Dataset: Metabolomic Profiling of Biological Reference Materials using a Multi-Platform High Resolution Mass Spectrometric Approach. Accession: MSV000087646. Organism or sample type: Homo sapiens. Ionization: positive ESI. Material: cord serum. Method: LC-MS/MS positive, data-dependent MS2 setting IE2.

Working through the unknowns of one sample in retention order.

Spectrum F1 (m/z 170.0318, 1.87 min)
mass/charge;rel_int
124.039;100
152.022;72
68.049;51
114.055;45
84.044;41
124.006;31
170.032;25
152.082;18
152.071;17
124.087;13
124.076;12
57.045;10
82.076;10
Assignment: Neutral losses: H2O to 152.022. Tentative composition C4H9KN3O2+. Another ion of the same compound would help confirm this.

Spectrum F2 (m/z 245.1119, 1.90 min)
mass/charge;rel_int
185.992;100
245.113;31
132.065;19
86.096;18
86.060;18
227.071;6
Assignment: Tentative composition C10H17N2O5+. This scan alone may not settle the call.

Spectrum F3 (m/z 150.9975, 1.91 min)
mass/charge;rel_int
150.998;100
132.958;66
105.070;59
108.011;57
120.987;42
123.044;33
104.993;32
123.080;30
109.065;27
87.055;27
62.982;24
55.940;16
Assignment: Neutral losses: CH2O to 120.987, CH2O2 to 104.993.

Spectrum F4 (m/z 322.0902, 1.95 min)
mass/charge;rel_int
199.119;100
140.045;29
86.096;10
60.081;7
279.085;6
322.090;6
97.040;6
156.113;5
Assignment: By mass alone: 140.045 C5H6N3O2+, 86.096 C5H12N+, 60.081 C3H10N+. Candidate ion formulas, none certain: C9H17N5O6P+ (100% of fragment height).

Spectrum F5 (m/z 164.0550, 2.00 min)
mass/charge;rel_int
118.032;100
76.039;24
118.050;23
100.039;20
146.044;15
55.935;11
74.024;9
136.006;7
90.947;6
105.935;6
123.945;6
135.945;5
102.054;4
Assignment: Neutral losses: H2O to 146.044, CH2O2 to 118.050, CH2O2 + H2O to 100.039. Peaks explained: 146.044 C5H8NO4+, 118.050 C4H8NO3+, 102.054 C4H8NO2+, 100.039 C4H6NO2+, 76.039 C2H6NO2+, 74.024 C2H4NO2+. C5H10NO5+; most likely C5H9NO5 as [M+H]+. No structure assigned.

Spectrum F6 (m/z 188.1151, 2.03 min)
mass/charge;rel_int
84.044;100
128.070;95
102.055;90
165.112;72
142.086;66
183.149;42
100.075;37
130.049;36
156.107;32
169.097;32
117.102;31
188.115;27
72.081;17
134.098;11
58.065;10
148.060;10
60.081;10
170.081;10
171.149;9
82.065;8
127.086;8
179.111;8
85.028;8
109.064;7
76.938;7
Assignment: By mass alone: 142.086 C7H12NO2+, 130.049 C5H8NO3+, 128.070 C6H10NO2+.

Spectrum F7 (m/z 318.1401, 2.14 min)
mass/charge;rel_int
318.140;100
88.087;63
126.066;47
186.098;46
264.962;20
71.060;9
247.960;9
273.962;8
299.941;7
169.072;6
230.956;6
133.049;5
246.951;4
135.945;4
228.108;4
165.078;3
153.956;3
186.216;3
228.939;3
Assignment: Neutral losses: C5H8O4 to 186.098. By mass alone: 126.066 C5H8N3O+, 88.087 C3H10N3+, 71.060 C3H7N2+. Candidate ion formulas, none certain: C11H20N5O6+ (55% of fragment height).

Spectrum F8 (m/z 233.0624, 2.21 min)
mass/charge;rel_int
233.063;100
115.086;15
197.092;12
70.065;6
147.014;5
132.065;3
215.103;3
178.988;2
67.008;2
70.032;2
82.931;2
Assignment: No confident match or formula.

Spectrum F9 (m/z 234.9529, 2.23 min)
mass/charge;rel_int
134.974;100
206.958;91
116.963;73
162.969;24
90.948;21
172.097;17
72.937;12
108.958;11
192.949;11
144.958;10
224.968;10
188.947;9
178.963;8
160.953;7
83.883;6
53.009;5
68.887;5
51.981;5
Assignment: Likely inorganic or metal-containing ion.

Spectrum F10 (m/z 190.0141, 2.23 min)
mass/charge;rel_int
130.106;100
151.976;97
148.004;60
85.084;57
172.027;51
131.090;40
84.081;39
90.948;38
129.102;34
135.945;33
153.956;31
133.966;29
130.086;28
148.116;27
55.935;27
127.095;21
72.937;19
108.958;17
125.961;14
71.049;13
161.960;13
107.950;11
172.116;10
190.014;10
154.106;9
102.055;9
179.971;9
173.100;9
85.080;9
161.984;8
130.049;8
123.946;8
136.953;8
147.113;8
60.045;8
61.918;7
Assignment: Neutral losses: C2H2O to 148.004. Composition C4H9NNaO4S+; not identified further. Another ion of the same compound would help confirm this. Much of the strong signal is not assigned to this ion.

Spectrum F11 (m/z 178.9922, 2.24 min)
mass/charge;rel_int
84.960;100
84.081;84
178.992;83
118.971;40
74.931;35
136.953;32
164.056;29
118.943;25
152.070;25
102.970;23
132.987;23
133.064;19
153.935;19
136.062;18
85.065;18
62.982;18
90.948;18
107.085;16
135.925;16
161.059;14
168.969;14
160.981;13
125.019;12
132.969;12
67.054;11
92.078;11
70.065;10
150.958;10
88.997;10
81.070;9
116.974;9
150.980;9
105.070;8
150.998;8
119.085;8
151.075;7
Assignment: Neutral losses: H2O to 160.981, CH2O2 to 132.987, C2H4O2 to 118.971.

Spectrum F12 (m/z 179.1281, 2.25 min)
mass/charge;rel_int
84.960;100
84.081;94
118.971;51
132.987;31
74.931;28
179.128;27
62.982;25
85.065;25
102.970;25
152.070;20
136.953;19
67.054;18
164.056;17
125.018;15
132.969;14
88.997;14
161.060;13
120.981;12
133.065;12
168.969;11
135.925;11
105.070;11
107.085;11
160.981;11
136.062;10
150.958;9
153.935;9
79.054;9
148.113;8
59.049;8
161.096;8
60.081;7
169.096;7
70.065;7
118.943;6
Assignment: Tentative composition C9H15N4+. This spectrum alone may not be enough to confirm it.

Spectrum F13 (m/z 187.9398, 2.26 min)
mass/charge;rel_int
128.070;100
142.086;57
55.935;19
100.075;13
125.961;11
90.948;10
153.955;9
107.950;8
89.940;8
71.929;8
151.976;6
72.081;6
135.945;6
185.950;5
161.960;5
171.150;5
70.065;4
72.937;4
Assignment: Unknown.

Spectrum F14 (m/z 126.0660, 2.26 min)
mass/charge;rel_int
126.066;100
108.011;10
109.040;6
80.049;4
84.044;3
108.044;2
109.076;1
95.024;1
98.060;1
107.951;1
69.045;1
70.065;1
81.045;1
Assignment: Neutral losses: NH3 to 109.040, CH5N to 95.024. Assigned ions: 109.040 C5H5N2O+, 95.024 C4H3N2O+, 84.044 C4H6NO+, 81.045 C4H5N2+, 70.065 C4H8N+, 69.045 C3H5N2+. C5H8N3O+; most likely C5H7N3O as [M+H]+. No structure assigned.

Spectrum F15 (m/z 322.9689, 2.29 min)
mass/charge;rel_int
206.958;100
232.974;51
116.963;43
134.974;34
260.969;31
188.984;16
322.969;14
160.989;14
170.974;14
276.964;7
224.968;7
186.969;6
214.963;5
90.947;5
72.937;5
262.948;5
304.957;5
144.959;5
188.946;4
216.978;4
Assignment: Likely inorganic or metal-containing ion.

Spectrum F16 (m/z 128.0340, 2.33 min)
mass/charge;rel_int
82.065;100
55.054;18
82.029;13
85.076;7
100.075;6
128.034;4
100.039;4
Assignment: Neutral losses: CH2O2 to 82.029. Main product ions: 100.039 C4H6NO2+, 82.029 C4H4NO+. Tentative composition C5H6NO3+. Much of the strong signal is not assigned to this ion.
